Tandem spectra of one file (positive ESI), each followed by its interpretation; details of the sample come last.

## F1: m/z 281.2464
69.072:18 79.056:17[C6H7+] 81.071:79[C6H9+] 83.087:59[C6H11+ (loss of C12H22O2)] 91.054:27[C7H7+ (loss of C11H26O2)] 93.071:53[C7H9+ (loss of C11H24O2)] 95.086:100[C7H11+ (loss of C11H22O2)] 97.065:24[C6H9O+ (loss of C12H24O)] 97.101:48[C7H13+ (loss of C11H20O2)] 105.070:55[C8H9+ (loss of C10H24O2)] 107.085:39[C8H11+ (loss of C10H22O2)] 109.101:56[C8H13+ (loss of C10H20O2)] 119.087:63[C9H11+ (loss of C9H22O2)] 121.100:47 123.116:30[C9H15+ (loss of C9H18O2)] 133.101:92[C10H13+ (loss of C8H20O2)] 135.117:32[C10H15+ (loss of C8H18O2)] 137.097:18[C9H13O+ (loss of C9H20O)] 137.131:13 147.116:53[C11H15+ (loss of C7H18O2)] 149.132:28[C11H17+ (loss of C7H16O2)] 151.111:18[C10H15O+ (loss of C8H18O)] 161.132:30 163.147:16[C12H19+ (loss of C6H14O2)] 165.126:21 175.147:29 189.164:21 245.226:23[C18H29+ (loss of 2 H2O)]
-> Tentatively the lipid FA 18:1;O (C18H34O3, [M+H-H2O]+). (p = 0.55). Retention 6.9 min.

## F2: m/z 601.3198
177.031:3 179.070:14 259.037:18 315.101:43 316.105:6 427.192:2 443.187:4 445.202:2 471.181:11[C20H33NaO9P+ (loss of C8H18O)] 472.185:2 499.250:12 500.253:3 501.265:5 527.245:17[C24H41NaO9P+ (loss of C4H10O)] 528.249:4 545.256:16[C24H43NaO10P+ (loss of C4H8)] 546.259:4 601.320:100[precursor]
-> Likely formula C28H51O10P ([M+Na]+, ion C28H51NaO10P+). This scan alone may not settle the call. (p = 0.74). Retention 8.2 min.

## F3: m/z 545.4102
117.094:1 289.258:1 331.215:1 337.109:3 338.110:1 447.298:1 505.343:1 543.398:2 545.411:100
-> Ion formula probably C28H58NaO8+. This ion alone may not settle the call. Retention 7.9 min.

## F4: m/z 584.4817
85.103:14[C6H13+] 87.045:6[C4H7O2+] 89.062:62[C4H9O2+] 103.078:6[C5H11O2+] 121.069:8 127.151:6 133.088:100[C6H13O3+] 134.094:8 147.082:9[C10H11O+] 149.062:7[C9H9O2+] 177.115:51[C8H17O4+] 189.166:6[C14H21+] 197.231:13 221.141:11[C10H21O5+] 237.999:7 267.159:12[C15H23O4+] 289.254:16[C20H33O+] 333.283:15 337.117:10 371.233:39[C16H35O9+] 372.238:7 403.237:6 411.371:8 531.237:7 558.020:9 567.456:17[C30H63O9+ (loss of NH3)] 568.455:9 582.410:13
-> Ion formula probably C30H66NO9+. This scan alone may not settle the call. (p = 0.59). Retention 8.0 min.
Chance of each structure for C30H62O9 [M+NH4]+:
- CCCCCCCCCCCCCCOCCOCCOCCOCCOCCOCCOCCOCCO: 0.31
- none of these: 0.69

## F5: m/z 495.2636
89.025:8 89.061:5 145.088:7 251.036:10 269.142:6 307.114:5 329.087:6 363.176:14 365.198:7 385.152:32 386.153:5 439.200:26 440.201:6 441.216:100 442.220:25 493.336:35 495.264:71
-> Ion formula probably C30H40O4P+. This scan alone may not settle the call. Retention 8.1 min.

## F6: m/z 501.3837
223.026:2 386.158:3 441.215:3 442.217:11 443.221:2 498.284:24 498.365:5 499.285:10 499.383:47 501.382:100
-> Ion formula probably C26H54NaO7+. This ion alone may not settle the call. Retention 8.2 min.

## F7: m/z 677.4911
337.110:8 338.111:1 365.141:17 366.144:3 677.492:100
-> Ion formula probably C34H70NaO11+. This ion alone may not settle the call. Retention 7.8 min.

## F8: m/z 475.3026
89.025:5 113.026:4 139.004:7 145.090:5 147.120:7 157.015:6 185.010:5 203.021:5 213.008:5 251.050:80 252.054:11 307.113:100[C16H20O4P+ (loss of C12H24)] 308.116:15 363.177:83[C20H28O4P+ (loss of C8H16)] 364.180:22 419.241:8[C24H36O4P+ (loss of C4H8)] 472.339:18 473.338:9
-> Tentatively bis(2,4-ditert-butylphenyl) hydrogen phosphate, CC(C)(C)c1ccc(OP(=O)(O)Oc2ccc(C(C)(C)C)cc2C(C)(C)C)c(C(C)(C)C)c1 (C28H43O4P, [M+H]+). This scan alone may not settle the call. (p = 0.51). Retention 8.1 min.
Chance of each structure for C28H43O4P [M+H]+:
- bis(2,4-ditert-butylphenyl) hydrogen phosphate, CC(C)(C)c1ccc(OP(=O)(O)Oc2ccc(C(C)(C)C)cc2C(C)(C)C)c(C(C)(C)C)c1: 0.51
- none of these: 0.49

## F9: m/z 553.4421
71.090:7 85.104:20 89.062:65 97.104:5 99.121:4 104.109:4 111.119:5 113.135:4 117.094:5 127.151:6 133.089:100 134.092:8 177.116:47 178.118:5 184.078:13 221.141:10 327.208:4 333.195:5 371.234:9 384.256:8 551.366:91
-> Ion formula probably C28H61N2O8+. This ion alone may not settle the call. Retention 7.3 min.

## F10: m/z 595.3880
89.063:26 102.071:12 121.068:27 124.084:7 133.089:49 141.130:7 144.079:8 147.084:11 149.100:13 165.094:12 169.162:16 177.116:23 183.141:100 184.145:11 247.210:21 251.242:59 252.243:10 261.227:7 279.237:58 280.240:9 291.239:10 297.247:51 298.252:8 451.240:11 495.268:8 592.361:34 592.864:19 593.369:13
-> Ion formula probably C31H56NaO9+. This scan alone may not settle the call. Retention 7.1 min.

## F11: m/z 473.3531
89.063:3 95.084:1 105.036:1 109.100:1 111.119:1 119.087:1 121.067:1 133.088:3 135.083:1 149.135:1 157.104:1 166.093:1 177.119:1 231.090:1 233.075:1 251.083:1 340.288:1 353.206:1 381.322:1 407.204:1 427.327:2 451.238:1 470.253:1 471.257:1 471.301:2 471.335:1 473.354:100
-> Ion formula probably C26H49O7+. This scan alone may not settle the call. Retention 7.1 min.

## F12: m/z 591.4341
411.368:100[C29H47O+ (loss of C6H12O6)] 412.371:32 413.374:4 429.378:4[C29H49O2+ (loss of C6H10O5)] 589.438:42
-> Ion formula probably C35H59O7+. This scan alone may not settle the call. (p = 0.67). Retention 8.0 min.
Chance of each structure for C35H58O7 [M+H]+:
- CCC(CCC(C)C1CCC2C3C(=O)C=C4CC(OC5OC(CO)C(O)C(O)C5O)CCC4(C)C3CCC12C)C(C)C: 0.18
- none of these: 0.82

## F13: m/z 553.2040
105.034:6[C7H5O+] 106.050:5 149.060:32 150.063:4 163.075:5 164.079:1 193.084:2[C9H14NaO3+] 233.075:1 293.211:2 333.093:23[C15H18NaO7+] 334.100:4 388.302:1 431.167:14[C21H28NaO8+ (loss of C7H6O2)] 432.172:3 553.202:100[precursor]
-> Ion formula probably C28H34NaO10+. This scan alone may not settle the call. (p = 0.73). Retention 6.8 min.
Chance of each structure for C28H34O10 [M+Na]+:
- bis[2-(2-benzoyloxyethoxy)ethyl] hexanedioate, O=C(CCCCC(=O)OCCOCCOC(=O)c1ccccc1)OCCOCCOC(=O)c1ccccc1: 0.26
- none of these: 0.74

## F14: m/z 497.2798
89.061:2 133.090:2 269.139:3 329.087:5 365.197:8 385.152:20[C20H27NaO4P+ (loss of C8H16)] 386.154:4 393.195:2 439.200:3[C24H33NaO4P+ (loss of C4H10)] 441.215:47[C24H35NaO4P+ (loss of C4H8)] 442.218:10 495.263:14 495.356:3 497.279:100[precursor]
-> Tentatively bis(2,4-ditert-butylphenyl) hydrogen phosphate, CC(C)(C)c1ccc(OP(=O)(O)Oc2ccc(C(C)(C)C)cc2C(C)(C)C)c(C(C)(C)C)c1 (C28H43O4P, [M+Na]+). Likely class: Organic phosphoric acids and derivatives. This ion alone may not settle the call. (p = 0.53). Retention 8.1 min.

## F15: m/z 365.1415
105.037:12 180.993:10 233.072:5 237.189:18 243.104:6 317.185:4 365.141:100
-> Ion formula probably C20H22NaO5+. This scan alone may not settle the call. Retention 7.7 min.

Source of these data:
Sample origin: Homo sapiens
Mass spectrometer: maXis
Preparation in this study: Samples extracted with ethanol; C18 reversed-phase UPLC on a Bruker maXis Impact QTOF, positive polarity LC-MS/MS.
Clinical group: healthy late preterm infant
Material: feces
Method: C18 RP-UPLC maXis Impact positive mode
Repository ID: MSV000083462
